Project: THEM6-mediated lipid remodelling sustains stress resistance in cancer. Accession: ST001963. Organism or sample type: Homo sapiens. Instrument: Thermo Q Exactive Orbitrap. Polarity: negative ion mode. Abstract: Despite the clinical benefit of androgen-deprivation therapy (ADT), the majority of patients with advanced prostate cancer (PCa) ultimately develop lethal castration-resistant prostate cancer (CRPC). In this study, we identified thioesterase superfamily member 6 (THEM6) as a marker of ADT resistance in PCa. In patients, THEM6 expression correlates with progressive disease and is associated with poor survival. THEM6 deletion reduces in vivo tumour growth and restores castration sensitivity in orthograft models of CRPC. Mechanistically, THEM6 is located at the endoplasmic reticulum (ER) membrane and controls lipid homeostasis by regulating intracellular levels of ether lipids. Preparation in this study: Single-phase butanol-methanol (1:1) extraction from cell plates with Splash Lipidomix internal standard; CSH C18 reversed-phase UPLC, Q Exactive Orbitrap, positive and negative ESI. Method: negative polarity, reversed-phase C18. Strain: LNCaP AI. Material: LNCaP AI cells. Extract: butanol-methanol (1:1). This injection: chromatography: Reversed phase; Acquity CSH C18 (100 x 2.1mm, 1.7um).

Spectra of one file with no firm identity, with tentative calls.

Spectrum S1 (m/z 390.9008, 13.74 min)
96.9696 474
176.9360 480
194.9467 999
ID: Reads as inorganic or metal-containing ion. Confidence 0.80.

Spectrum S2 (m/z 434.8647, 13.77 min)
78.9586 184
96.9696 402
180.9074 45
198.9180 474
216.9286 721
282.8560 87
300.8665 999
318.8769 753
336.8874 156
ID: Reads as inorganic or metal-containing ion. Confidence 0.80.

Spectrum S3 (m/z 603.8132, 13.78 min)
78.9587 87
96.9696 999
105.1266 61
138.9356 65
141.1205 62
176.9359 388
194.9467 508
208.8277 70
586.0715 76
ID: Reads as inorganic or metal-containing ion. Confidence 0.80.

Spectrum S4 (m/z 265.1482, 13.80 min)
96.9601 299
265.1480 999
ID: [M-H]- of C12H26O4S; probably Dodecyl sulfate, CCCCCCCCCCCCOS(=O)(=O)O or a near isomer. Class: Organic sulfuric acids and derivatives. Confidence 0.79.
Annotated peaks: 265.1480 C12H25O4S- (precursor) | 96.9601 HO4S-
Structure candidates for C12H26O4S [M-H]-, most likely first: Dodecyl sulfate, CCCCCCCCCCCCOS(=O)(=O)O (0.79) | something else (0.21)

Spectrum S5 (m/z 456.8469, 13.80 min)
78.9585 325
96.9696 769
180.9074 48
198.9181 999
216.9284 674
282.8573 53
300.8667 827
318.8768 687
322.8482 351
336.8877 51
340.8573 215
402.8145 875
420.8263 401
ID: Reads as inorganic or metal-containing ion. Confidence 0.80.

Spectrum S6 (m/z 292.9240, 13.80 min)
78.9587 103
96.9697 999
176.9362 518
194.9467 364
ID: Reads as inorganic or metal-containing ion. Confidence 0.80.

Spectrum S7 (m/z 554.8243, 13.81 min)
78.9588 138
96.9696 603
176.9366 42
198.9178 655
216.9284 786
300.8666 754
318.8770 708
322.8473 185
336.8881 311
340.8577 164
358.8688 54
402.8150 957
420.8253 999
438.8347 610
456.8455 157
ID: Reads as inorganic or metal-containing ion. Confidence 0.80.

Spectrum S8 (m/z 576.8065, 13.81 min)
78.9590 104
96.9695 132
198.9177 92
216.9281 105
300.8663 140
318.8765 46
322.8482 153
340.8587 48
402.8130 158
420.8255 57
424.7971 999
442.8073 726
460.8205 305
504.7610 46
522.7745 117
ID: Reads as inorganic or metal-containing ion. Confidence 0.80.

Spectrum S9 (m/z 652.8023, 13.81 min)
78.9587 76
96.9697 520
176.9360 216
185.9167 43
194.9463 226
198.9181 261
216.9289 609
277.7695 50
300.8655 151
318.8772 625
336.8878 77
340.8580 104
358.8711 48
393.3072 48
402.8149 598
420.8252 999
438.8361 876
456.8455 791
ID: Reads as inorganic or metal-containing ion. Confidence 0.80.

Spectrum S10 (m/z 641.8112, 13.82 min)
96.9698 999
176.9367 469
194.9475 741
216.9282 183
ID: Reads as inorganic or metal-containing ion. Confidence 0.80.

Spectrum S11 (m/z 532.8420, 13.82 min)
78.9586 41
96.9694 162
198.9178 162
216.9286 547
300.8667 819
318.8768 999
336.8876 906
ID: Reads as inorganic or metal-containing ion. Confidence 0.80.

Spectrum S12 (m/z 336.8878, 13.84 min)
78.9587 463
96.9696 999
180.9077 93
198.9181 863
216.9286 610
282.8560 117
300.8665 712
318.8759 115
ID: Reads as inorganic or metal-containing ion. Confidence 0.80.

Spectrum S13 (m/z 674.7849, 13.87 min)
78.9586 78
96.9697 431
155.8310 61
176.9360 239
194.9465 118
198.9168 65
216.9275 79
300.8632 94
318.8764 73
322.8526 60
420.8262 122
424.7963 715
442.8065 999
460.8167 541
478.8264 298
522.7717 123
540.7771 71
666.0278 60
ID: Reads as inorganic or metal-containing ion. Confidence 0.80.

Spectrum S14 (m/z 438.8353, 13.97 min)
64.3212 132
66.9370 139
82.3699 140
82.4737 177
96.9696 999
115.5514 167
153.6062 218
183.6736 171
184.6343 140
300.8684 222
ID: Reads as inorganic or metal-containing ion. This scan alone may not settle the call. Confidence 0.77.

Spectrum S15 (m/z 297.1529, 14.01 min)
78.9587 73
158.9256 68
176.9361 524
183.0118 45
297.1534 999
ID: Reads as inorganic or metal-containing ion. Confidence 0.80.

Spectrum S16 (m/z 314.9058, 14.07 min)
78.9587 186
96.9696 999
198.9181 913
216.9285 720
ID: Reads as inorganic or metal-containing ion. Confidence 0.80.

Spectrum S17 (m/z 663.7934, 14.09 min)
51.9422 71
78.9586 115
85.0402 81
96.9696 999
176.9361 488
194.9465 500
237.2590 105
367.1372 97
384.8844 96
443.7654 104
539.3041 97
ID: Reads as inorganic or metal-containing ion. Confidence 0.80.

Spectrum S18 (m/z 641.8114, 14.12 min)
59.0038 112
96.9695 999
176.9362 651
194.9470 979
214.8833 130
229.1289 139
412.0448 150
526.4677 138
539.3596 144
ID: Reads as inorganic or metal-containing ion. Confidence 0.80.

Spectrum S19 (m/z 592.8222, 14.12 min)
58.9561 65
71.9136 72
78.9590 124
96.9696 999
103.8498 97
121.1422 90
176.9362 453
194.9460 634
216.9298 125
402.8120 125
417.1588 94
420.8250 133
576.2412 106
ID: Reads as inorganic or metal-containing ion. Confidence 0.80.

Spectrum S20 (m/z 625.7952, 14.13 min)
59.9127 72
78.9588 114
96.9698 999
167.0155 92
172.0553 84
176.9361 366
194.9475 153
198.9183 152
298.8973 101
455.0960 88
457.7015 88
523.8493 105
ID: Reads as inorganic or metal-containing ion. Confidence 0.80.

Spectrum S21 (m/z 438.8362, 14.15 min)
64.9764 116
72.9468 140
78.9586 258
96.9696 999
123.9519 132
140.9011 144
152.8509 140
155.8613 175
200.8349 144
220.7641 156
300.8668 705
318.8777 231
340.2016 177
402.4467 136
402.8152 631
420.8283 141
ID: Reads as inorganic or metal-containing ion. Confidence 0.80.

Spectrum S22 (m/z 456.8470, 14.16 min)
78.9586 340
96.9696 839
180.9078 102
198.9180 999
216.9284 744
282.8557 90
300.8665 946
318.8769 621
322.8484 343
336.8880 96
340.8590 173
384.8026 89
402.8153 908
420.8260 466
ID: Reads as inorganic or metal-containing ion. Confidence 0.80.

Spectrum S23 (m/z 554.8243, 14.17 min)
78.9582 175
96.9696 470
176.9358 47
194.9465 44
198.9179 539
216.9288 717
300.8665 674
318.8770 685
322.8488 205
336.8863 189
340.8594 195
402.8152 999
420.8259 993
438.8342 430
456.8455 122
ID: Reads as inorganic or metal-containing ion. Confidence 0.80.

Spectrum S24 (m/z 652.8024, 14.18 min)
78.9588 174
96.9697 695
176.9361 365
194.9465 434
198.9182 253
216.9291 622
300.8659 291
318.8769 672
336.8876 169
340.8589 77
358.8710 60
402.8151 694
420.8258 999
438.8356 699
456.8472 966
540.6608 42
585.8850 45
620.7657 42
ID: Reads as inorganic or metal-containing ion. Confidence 0.80.

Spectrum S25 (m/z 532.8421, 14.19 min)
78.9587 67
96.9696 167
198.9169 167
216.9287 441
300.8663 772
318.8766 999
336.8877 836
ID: Reads as inorganic or metal-containing ion. Confidence 0.80.
